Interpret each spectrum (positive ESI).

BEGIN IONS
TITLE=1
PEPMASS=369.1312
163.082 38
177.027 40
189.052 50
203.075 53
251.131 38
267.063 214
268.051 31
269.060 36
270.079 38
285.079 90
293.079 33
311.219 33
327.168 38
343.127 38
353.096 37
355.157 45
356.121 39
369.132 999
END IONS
Best ion formula, uncertain: C19H22NaO6+. A better scan would help confirm this. It comes off at 5.9 min.

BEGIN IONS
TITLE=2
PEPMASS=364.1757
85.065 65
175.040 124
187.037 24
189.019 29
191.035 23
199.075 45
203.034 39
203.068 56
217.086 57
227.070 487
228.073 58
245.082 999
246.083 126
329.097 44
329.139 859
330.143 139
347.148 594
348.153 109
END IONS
Tentatively CC(C)CC(=O)OC1C(O)c2c(ccc3ccc(=O)oc23)OC1(C)C or a related isomer (C19H22O6, [M+NH4]+). It comes off at 5.9 min.
Structure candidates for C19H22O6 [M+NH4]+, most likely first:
0.34 CC(C)CC(=O)OC1C(O)c2c(ccc3ccc(=O)oc23)OC1(C)C
0.08 CC(C)CC(=O)OC1c2c(ccc3ccc(=O)oc23)OC(C)(C)C1O
0.06 CCC(C)C(=O)OC1C(O)c2c(ccc3ccc(=O)oc23)OC1(C)C
0.03 CCC(C)C(=O)OC1c2c(ccc3ccc(=O)oc23)OC(C)(C)C1O
0.49 other
Fragment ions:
347.148 C19H23O6+ (NH3 lost)
329.139 C19H21O5+ (H2O + NH3 lost)
245.082 C14H13O4+
217.086 C13H13O3+
199.075 C13H11O2+
175.040 C10H7O3+
85.065 C5H9O+

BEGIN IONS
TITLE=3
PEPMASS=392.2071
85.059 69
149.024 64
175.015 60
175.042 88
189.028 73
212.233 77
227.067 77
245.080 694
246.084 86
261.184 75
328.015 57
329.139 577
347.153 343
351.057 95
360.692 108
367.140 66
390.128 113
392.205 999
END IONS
Best ion formula, uncertain: C21H30NO6+. It comes off at 5.9 min.
Fragment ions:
392.205 precursor
329.139 C19H21O5+ (C2H9NO lost)
261.184 C17H25O2+
245.080 C14H13O4+
149.024 C8H5O3+

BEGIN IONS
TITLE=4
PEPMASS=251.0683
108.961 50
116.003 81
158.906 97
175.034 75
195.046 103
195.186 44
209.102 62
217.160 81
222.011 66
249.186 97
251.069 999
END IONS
Ion formula C14H12NaO3+; adduct and structure open. Another ion of the same compound would help confirm this. It comes off at 6.0 min.

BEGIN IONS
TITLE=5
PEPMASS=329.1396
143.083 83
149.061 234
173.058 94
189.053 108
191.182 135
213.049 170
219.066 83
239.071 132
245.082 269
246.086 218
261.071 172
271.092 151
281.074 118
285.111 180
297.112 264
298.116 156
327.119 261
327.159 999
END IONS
Ion formula C19H21O5+; adduct and structure open. A better scan would help confirm this. Much of the strong signal is not assigned to this ion. It comes off at 6.0 min.

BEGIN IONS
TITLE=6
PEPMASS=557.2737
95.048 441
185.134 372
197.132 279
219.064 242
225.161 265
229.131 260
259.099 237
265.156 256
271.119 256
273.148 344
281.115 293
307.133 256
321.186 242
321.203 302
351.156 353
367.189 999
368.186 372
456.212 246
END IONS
No confident formula. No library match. It comes off at 6.0 min.

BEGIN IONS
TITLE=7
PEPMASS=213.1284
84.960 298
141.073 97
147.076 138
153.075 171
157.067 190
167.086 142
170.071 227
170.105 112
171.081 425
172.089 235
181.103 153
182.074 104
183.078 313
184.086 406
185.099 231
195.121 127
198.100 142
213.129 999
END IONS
Best ion formula, uncertain: C15H17O+. It comes off at 6.0 min.

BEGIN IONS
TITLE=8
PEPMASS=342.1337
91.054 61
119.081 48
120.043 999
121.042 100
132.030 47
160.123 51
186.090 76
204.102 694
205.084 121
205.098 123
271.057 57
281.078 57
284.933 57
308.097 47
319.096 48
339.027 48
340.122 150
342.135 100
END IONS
Best ion formula, uncertain: C19H20NO5+. It comes off at 6.2 min.
Fragment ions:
342.135 precursor
204.102 C12H14NO2+
186.090 C12H12NO+
132.030 C4H6NO4+
120.043 C7H6NO+
91.054 C7H7+

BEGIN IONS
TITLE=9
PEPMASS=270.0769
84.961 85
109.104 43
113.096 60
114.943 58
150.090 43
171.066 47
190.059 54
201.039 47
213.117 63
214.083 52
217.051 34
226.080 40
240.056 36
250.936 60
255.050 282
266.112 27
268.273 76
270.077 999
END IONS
Best ion formula, uncertain: C15H12NO4+. A better scan would help confirm this. It comes off at 6.2 min.

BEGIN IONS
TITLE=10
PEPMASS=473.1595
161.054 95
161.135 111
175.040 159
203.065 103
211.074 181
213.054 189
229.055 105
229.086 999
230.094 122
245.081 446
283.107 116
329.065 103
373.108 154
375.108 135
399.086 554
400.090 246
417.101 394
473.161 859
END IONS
Best ion formula, uncertain: C28H25O7+. It comes off at 6.2 min.
Structure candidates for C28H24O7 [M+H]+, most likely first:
0.14 O=C(OCC12C=CC(O)C(OC(=O)c3ccccc3)C1Cc1cc(O)ccc1O2)c1ccccc1
0.05 O=C(OCC12C=CC(OC(=O)c3ccccc3)C(O)C1Cc1cc(O)ccc1O2)c1ccccc1
0.04 CC1(C)C=Cc2c(cc(C3c4c(ccc5ccc(=O)oc45)OC(C)(C)C3O)c3ccc(=O)oc23)O1
0.77 other
Fragment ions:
473.161 precursor
399.086 C24H15O6+ (C4H10O lost)
373.108 C23H17O5+
329.065 C17H13O7+
245.081 C14H13O4+
229.086 C14H13O3+
213.054 C13H9O3+
211.074 C14H11O2+
175.040 C10H7O3+

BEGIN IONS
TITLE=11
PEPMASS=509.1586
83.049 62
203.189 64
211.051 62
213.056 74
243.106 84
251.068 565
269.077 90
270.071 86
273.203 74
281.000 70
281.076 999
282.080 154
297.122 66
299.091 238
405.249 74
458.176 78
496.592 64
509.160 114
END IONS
Ion C29H26NaO7+, likely [M+Na]+ of C29H26O7; structure open. A better scan would help confirm this. It comes off at 6.2 min.
Fragment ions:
509.160 precursor
281.076 C15H14NaO4+
269.077 C14H14NaO4+
213.056 C13H9O3+
83.049 C5H7O+

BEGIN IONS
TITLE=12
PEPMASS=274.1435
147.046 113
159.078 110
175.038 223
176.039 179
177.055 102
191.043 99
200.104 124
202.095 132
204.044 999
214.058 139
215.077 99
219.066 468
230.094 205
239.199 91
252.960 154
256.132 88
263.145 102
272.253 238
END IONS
Best ion formula, uncertain: C16H20NO3+. A better scan would help confirm this. Much of the strong signal is not assigned to this ion. It comes off at 6.2 min.

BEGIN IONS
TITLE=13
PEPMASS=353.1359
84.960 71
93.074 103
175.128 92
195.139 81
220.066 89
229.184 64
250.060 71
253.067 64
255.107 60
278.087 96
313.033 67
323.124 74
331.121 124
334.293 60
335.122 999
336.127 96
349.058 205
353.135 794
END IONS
Ion formula C19H22NaO5+; adduct and structure open. Another ion of the same compound would help confirm this. It comes off at 6.2 min.

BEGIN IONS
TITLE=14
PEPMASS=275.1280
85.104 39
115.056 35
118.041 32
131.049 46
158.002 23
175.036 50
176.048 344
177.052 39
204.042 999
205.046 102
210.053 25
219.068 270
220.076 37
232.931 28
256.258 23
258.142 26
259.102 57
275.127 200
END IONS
Ion C16H19O4+, likely [M+H]+ of C16H18O4; structure open. A better scan would help confirm this. It comes off at 6.3 min.
Structure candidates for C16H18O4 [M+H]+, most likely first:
0.13 O-Methylcedrelopsin, COc1cc2ccc(=O)oc2c(CC=C(C)C)c1OC
0.12 Coumurrayin, COc1cc(OC)c2ccc(=O)oc2c1CC=C(C)C
0.75 other
Fragment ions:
275.127 precursor
131.049 C9H7O+

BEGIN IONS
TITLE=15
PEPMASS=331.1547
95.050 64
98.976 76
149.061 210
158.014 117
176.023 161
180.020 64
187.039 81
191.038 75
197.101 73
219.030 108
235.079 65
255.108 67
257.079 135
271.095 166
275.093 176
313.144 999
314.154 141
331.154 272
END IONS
Ion C19H23O5+, likely [M+H]+ of C19H22O5; structure open. It comes off at 6.3 min.
Fragment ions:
331.154 precursor
313.144 C19H21O4+ (H2O lost)
275.093 C15H15O5+ (C4H8 lost)
271.095 C16H15O4+ (C3H8O lost)
257.079 C15H13O4+ (C4H10O lost)
219.030 C11H7O5+
187.039 C11H7O3+
149.061 C9H9O2+
95.050 C6H7O+

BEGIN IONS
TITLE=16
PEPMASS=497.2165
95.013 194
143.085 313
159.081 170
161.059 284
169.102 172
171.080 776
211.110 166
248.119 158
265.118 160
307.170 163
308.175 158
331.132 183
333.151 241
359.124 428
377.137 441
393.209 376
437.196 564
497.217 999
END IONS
Best ion formula, uncertain: C28H33O8+. It comes off at 6.3 min.
Fragment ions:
497.217 precursor
437.196 C26H29O6+ (C2H4O2 lost)
393.209 C25H29O4+
377.137 C23H21O5+
333.151 C22H21O3+
331.132 C22H19O3+
307.170 C21H23O2+
171.080 C12H11O+
169.102 C13H13+
161.059 C10H9O2+
159.081 C11H11O+
143.085 C11H11+
95.013 C5H3O2+

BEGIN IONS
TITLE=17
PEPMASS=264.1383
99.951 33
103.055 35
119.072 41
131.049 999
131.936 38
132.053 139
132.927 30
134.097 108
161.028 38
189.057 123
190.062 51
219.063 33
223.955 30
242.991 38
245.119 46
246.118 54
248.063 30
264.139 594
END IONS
Best ion formula, uncertain: C18H18NO+. It comes off at 6.3 min.
Structure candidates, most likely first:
0.30 N-methyl-3-phenyl-N-[(Z)-2-phenylethenyl]prop-2-enamide, CN(C=Cc1ccccc1)C(=O)C=Cc1ccccc1 as [M+H]+
0.06 O=C(C=Cc1ccccc1)NC1(c2ccccc2)CC1 as [M+H]+ (in silico)
0.03 N-(2-hydroxy-2-phenylethyl)-N-methyl-3-phenylprop-2-enamide, CN(CC(O)c1ccccc1)C(=O)C=Cc1ccccc1 as [M+H-H2O]+
0.61 other
Fragment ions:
264.139 precursor
134.097 C9H12N+
131.049 C9H7O+

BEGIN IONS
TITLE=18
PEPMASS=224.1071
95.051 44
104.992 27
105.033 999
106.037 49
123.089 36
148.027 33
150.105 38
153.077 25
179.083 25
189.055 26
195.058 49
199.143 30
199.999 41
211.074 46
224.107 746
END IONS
Ion formula C15H14NO+; adduct and structure open. A better scan would help confirm this. It comes off at 6.3 min.
Fragment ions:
224.107 precursor
105.033 C7H5O+

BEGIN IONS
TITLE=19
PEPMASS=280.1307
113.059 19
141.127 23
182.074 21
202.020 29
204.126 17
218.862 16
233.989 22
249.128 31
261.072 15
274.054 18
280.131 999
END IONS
Ion formula C16H19NNaO2+; adduct and structure open. Another ion of the same compound would help confirm this. It comes off at 6.3 min.

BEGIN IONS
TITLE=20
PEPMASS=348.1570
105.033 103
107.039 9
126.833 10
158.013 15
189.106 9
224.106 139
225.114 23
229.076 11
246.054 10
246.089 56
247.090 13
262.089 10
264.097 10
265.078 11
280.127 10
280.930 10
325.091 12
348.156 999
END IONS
Ion C20H23NNaO3+, likely [M+Na]+ of C20H23NO3; structure open. A better scan would help confirm this. It comes off at 6.3 min.
Fragment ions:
348.156 precursor
246.054 C14H9NNaO2+
105.033 C7H5O+

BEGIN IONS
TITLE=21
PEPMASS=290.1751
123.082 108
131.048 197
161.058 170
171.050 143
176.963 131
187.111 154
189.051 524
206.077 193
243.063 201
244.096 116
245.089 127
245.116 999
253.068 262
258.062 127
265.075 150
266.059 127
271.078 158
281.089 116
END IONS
Best ion formula, uncertain: C17H24NO3+. Much of the strong signal is not assigned to this ion. It comes off at 6.3 min.

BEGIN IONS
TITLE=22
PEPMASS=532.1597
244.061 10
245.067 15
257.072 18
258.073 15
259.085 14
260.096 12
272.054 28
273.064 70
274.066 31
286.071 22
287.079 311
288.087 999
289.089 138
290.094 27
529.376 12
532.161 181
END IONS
Best ion formula, uncertain: C29H26NO9+. Class: Quinolines and derivatives. It comes off at 6.4 min.
Fragment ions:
532.161 precursor
288.087 C15H14NO5+

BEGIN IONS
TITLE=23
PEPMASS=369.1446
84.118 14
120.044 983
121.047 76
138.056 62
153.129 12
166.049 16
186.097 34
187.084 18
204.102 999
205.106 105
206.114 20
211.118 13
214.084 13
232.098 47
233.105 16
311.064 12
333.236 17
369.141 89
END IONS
Ion C20H21N2O5+, likely [M+H]+ of C20H20N2O5; structure open. It comes off at 6.4 min.
Fragment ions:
369.141 precursor
232.098 C13H14NO3+
204.102 C12H14NO2+
138.056 C7H8NO2+
120.044 C7H6NO+

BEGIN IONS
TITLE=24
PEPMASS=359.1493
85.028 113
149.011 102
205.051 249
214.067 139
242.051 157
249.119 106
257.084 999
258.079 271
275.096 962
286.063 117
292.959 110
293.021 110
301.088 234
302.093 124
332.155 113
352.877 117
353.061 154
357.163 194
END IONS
Best ion formula, uncertain: C20H23O6+. Much of the strong signal is not assigned to this ion. It comes off at 6.4 min.

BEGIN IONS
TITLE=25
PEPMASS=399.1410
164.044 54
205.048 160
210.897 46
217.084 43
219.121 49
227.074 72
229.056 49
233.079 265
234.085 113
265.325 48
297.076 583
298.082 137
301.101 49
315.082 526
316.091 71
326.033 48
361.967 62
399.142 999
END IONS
Best ion formula, uncertain: C20H24NaO7+. It comes off at 6.4 min.
Structure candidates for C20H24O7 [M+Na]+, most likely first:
0.07 Lobatin b, C=C1C(=O)OC2C=C(C)C3=CC(=O)C(C)(O3)C(O)C(OC(=O)CC(C)C)C12
0.04 Budlein A isolvalerate, C=C1C(=O)OC2C=C(CO)C3=CC(=O)C(C)(CC(OC(=O)CC(C)C)C12)O3
0.89 other
Fragment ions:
399.142 precursor
315.082 C15H16NaO6+ (C5H8O lost)
219.121 C10H19O5+

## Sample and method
Organism or sample type: Citrus sinensis
Instrument: maXis 4G
Study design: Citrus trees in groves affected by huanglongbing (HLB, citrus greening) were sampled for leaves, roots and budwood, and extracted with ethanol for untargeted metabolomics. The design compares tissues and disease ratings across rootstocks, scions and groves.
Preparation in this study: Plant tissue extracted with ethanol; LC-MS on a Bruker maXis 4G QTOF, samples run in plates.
Material: Roots
Health: Survivor
Strain: Hamlin
Genotype: rootstock: Swingle
Hlb disease rating: 1
Dataset: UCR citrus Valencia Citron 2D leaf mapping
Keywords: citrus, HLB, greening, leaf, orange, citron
